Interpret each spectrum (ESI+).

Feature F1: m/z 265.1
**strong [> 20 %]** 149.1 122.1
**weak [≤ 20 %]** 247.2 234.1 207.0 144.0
Tentative composition C12H17N4OS+. This spectrum alone may not be enough to confirm it. Retention time: 31.7 min. CE 35.

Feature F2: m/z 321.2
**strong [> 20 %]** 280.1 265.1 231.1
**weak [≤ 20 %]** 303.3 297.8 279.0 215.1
Tentative composition C18H25O5+. This spectrum alone may not be enough to confirm it. Retention time: 29.9 min. CE 35.

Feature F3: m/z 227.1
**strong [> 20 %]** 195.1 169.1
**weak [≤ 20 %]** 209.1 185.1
Tentative composition C12H19O4+. This spectrum alone may not be enough to confirm it. Retention time: 29.7 min. CE 35.

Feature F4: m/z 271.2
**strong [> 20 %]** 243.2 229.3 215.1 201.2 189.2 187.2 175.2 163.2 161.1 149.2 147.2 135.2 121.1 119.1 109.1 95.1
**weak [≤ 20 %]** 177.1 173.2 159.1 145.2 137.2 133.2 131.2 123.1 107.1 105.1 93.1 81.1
Tentative composition C20H31+. This spectrum alone may not be enough to confirm it. Retention time: 29.1 min. CE 35.

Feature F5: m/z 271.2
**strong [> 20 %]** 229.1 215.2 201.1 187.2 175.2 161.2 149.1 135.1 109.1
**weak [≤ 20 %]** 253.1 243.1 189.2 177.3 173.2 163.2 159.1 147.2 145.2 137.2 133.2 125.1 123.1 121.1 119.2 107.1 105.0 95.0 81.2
Tentative composition C20H31+. This spectrum alone may not be enough to confirm it. Retention time: 31.1 min. CE 35.

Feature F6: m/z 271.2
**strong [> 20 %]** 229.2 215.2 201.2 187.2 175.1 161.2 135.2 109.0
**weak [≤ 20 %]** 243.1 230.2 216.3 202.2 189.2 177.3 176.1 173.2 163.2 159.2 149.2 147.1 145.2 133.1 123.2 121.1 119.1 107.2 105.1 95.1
Tentative composition C20H31+. This spectrum alone may not be enough to confirm it. Retention time: 30.0 min. CE 35.

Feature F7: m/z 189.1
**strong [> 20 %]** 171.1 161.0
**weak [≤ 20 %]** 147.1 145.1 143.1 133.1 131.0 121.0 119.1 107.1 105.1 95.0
Tentative composition C12H13O2+. This spectrum alone may not be enough to confirm it. Retention time: 30.3 min. CE 35.

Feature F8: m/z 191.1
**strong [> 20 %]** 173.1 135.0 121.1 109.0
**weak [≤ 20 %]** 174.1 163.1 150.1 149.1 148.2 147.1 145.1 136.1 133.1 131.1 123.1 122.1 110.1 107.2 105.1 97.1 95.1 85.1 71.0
Tentative composition C13H19O+. This spectrum alone may not be enough to confirm it. Retention time: 31.2 min. CE 35.

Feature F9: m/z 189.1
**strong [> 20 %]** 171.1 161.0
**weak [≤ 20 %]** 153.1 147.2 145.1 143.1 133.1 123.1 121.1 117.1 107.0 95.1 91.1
Tentative composition C12H13O2+. This scan alone may not settle the call. Retention time: 29.8 min. CE 35.

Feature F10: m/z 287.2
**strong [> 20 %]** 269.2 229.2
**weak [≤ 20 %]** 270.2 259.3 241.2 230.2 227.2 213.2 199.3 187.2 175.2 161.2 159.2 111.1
Tentative composition C20H31O+. This spectrum alone may not be enough to confirm it. Retention time: 32.0 min. CE 35.

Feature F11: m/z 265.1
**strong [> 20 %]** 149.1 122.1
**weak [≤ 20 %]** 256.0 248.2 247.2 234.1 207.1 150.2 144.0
[M]+ of C12H17N4OS; best candidate, uncertain: Thiamine, Cc1ncc(C[n+]2csc(CCO)c2C)c(N)n1. This spectrum alone may not be enough to confirm it. Estimated probability 0.52. Retention time: 28.2 min. CE 35.
Candidates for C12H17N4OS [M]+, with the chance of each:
- Thiamine, Cc1ncc(C[n+]2csc(CCO)c2C)c(N)n1 (52%)
- none of these (48%)

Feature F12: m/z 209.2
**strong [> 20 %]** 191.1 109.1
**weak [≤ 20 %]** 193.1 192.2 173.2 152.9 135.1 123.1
Tentative composition C13H21O2+. This spectrum alone may not be enough to confirm it. Retention time: 31.1 min. CE 35.

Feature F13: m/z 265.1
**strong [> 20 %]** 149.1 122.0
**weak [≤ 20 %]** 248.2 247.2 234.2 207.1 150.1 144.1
Tentative composition C12H17N4OS+. This spectrum alone may not be enough to confirm it. Retention time: 30.9 min. CE 35.

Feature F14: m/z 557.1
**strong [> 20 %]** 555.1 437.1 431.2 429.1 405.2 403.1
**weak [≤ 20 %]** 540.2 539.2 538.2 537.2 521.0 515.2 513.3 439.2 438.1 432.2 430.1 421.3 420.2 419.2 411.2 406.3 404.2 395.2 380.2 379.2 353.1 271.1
Tentative composition C30H21O11+. This spectrum alone may not be enough to confirm it. Retention time: 32.5 min. CE 35.

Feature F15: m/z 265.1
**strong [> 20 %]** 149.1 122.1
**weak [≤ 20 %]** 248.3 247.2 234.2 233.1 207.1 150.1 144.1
Tentative composition C12H17N4OS+. This spectrum alone may not be enough to confirm it. Retention time: 32.6 min. CE 35.

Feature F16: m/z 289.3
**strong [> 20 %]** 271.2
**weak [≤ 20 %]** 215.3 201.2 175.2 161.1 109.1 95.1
Tentative composition C20H33O+. This spectrum alone may not be enough to confirm it. Retention time: 29.1 min. CE 35.

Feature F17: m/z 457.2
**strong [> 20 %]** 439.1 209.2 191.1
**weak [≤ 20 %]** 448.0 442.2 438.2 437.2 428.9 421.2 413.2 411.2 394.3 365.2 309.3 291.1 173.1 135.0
Tentative composition C22H33O10+. This spectrum alone may not be enough to confirm it. Retention time: 29.8 min. CE 35.

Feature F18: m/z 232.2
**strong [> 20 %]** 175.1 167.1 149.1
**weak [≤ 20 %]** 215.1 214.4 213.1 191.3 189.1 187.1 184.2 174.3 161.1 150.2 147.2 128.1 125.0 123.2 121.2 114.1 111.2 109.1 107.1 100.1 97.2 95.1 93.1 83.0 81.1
Tentative composition C12H26NO3+. This spectrum alone may not be enough to confirm it. Retention time: 32.6 min. CE 35.

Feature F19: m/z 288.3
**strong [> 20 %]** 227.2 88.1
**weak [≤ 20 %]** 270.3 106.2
[M+H]+ of C16H33NO3; a weak lead is Lauryl diethanolamide, CCCCCCCCCCCC(=O)N(CCO)CCO or something close to it. This spectrum alone may not be enough to confirm it. Estimated probability 0.50. Retention time: 33.1 min. CE 35.
Candidates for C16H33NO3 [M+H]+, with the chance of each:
- Lauryl diethanolamide, CCCCCCCCCCCC(=O)N(CCO)CCO (50%)
- none of these (50%)

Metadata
Listed for the study as a whole: Physcomitrium patens, blank sample
Instrument: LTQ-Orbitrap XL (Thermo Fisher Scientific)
Sample: tissue: gametophore; treatment: 15N treatment; organism: Physcomitrium patens; strain: Gransden
Data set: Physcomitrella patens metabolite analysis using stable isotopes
